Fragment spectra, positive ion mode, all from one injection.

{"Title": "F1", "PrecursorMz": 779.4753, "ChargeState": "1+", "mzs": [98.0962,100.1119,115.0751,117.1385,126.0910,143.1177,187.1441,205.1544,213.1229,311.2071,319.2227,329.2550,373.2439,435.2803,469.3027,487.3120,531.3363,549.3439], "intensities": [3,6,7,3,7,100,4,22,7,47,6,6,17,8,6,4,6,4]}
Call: By mass alone: 143.1177 C7H15N2O+, 126.0910 C7H12NO+, 115.0751 C6H11O2+, 100.1119 C6H14N+. RT = 251 s

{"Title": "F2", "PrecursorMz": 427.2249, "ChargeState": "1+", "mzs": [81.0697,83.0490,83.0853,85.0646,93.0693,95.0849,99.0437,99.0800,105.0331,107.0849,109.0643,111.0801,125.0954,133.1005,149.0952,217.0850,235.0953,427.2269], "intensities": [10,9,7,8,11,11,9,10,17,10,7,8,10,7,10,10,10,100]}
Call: By mass alone: 133.1005 C10H13+, 111.0801 C7H11O+, 107.0849 C8H11+, 99.0800 C6H11O+, 99.0437 C5H7O2+, 95.0849 C7H11+, 93.0693 C7H9+, 85.0646 C5H9O+, 83.0853 C6H11+, 83.0490 C5H7O+, 81.0697 C6H9+. Candidate ion formulas, none certain: C21H35N2O5S+ (96% of fragment height). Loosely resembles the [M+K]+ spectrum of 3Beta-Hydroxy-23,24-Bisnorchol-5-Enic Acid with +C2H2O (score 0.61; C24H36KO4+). RT = 252 s

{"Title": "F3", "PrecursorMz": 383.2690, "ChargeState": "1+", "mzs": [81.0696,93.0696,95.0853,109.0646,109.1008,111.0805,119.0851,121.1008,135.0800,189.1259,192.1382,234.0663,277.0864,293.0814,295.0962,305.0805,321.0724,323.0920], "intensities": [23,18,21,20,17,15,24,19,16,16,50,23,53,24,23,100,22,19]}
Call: Best ion formula, uncertain: C24H35N2O2+. A better scan would help confirm this. RT = 255 s.
Annotated peaks: m/z 81.0696 C6H9+; m/z 93.0696 C7H9+; m/z 95.0853 C7H11+; m/z 109.0646 C7H9O+; m/z 109.1008 C8H13+; m/z 111.0805 C7H11O+; m/z 119.0851 C9H11+; m/z 121.1008 C9H13+; m/z 135.0800 C9H11O+; m/z 192.1382 C12H18NO+

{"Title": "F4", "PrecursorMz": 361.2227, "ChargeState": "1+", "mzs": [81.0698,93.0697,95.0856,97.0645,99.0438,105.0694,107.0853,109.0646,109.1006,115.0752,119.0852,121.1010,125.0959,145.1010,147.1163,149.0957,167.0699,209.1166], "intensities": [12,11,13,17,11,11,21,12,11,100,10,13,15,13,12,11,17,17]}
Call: Candidate ion formulas, none certain: C19H29N4O3+ (100% of fragment height); C18H33O7+ (95% of fragment height). Top candidate: [M+H]+ of C19H28N4O3. If C19H29N4O3+: peaks explained: 209.1166 C12H17O3+, 167.0699 C9H11O3+, 149.0957 C10H13O+, 147.1163 C11H15+, 145.1010 C11H13+, 125.0959 C8H13O+, 121.1010 C9H13+, 119.0852 C9H11+, 115.0752 C6H11O2+, 109.1006 C8H13+, 109.0646 C7H9O+, 107.0853 C8H11+, 105.0694 C8H9+, 99.0438 C5H7O2+, 97.0645 C6H9O+, 95.0856 C7H11+, 93.0697 C7H9+, 81.0698 C6H9+. RT = 255 s

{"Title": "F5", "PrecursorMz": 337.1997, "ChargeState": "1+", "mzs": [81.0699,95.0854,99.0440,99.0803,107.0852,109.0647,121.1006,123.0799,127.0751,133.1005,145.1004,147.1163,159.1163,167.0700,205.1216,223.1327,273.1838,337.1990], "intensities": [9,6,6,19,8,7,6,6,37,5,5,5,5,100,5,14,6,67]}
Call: Best ion formula, uncertain: C19H29O5+. A better scan would help confirm this. RT = 256 s.
Annotated peaks: m/z 81.0699 C6H9+; m/z 95.0854 C7H11+; m/z 99.0440 C5H7O2+; m/z 99.0803 C6H11O+; m/z 107.0852 C8H11+; m/z 109.0647 C7H9O+; m/z 121.1006 C9H13+; m/z 123.0799 C8H11O+; m/z 127.0751 C7H11O2+; m/z 133.1005 C10H13+; m/z 145.1004 C11H13+; m/z 147.1163 C11H15+; m/z 159.1163 C12H15+; m/z 167.0700 C9H11O3+; m/z 205.1216 C13H17O2+; m/z 223.1327 C13H19O3+; m/z 273.1838 C18H25O2+; m/z 337.1990 C19H29O5+ precursor

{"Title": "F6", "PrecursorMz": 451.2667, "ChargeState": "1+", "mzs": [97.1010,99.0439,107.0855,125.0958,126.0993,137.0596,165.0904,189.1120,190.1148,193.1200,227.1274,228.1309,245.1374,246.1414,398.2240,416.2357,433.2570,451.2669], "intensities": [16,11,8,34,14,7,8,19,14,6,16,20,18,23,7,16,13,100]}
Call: Precursor loses H2O to 433.2570. By mass alone: 125.0958 C8H13O+, 107.0855 C8H11+, 99.0439 C5H7O2+, 97.1010 C7H13+. RT = 256 s

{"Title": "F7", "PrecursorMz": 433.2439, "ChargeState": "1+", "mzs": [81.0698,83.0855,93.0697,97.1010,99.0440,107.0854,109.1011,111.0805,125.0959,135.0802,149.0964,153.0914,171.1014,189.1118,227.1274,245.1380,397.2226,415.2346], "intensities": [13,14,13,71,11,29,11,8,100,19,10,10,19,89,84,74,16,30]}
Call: Likely magnesium adduct ion: MgC18H39N3O5S+. RT = 258 s

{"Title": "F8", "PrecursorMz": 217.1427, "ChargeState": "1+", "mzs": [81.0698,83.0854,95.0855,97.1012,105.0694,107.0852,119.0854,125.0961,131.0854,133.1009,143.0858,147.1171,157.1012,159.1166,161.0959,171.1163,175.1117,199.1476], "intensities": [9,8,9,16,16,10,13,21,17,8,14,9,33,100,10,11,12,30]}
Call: Likely formula C11H20O4 ([M+H]+, ion C11H21O4+). Much of the strong signal is not assigned to this ion. RT = 258 s

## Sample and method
Source given for the study: Homo sapiens
Acquired on: Q Exactive
Setting: house
Extract: ethanol
Material: surface swab
Project: Homechem LCMS data
Accession: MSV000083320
